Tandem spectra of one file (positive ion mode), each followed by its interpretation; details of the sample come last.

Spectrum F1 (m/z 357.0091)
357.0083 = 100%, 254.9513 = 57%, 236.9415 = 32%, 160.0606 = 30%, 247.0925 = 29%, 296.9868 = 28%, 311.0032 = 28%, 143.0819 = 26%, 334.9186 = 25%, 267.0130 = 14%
Precursor loses CH2O2 to 311.0032. Small ions: 143.0819 C6H11N2O2+. No formula scored well. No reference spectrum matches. Eluted at 360 s.

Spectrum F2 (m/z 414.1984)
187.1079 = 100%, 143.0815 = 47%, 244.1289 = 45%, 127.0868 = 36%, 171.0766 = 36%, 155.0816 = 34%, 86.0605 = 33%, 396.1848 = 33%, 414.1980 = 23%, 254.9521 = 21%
Tentative composition C17H28N5O7+. Eluted at 360 s.
Annotated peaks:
414.1980 C17H28N5O7+ precursor
244.1289 C10H18N3O4+
187.1079 C8H15N2O3+
171.0766 C7H11N2O3+
155.0816 C7H11N2O2+
143.0815 C6H11N2O2+
127.0868 C6H11N2O+
86.0605 C4H8NO+

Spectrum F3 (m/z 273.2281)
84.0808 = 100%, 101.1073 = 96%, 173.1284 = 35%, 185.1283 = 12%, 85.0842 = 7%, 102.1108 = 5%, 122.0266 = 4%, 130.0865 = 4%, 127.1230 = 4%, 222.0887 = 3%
Tentative composition C13H29N4O2+. Eluted at 382 s.
Chance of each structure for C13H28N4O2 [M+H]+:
0.19 3-(1,4,8,11-tetraazacyclotetradecan-1-yl)propanoic acid, O=C(O)CCN1CCCNCCNCCCNCC1
0.81 none of these
Annotated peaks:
185.1283 C9H17N2O2+
173.1284 C8H17N2O2+
101.1073 C5H13N2+
84.0808 C5H10N+

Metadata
Species: Homo sapiens
Mass spectrometer: Q Exactive
Preparation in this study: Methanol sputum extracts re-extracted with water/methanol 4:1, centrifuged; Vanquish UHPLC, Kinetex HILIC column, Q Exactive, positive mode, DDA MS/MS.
Extract: methanol, then water/methanol 4:1
Treatment: tobramycin
Aspergillus reads: present
Material: sputum
Clinical group: cystic fibrosis
Method: HILIC positive DDA Q Exactive
Dataset: HILIC LC-MS/MS of sputum from CF patients treated with tobramycin
Keywords: Cystic fibrosis, HILIC, Sputum
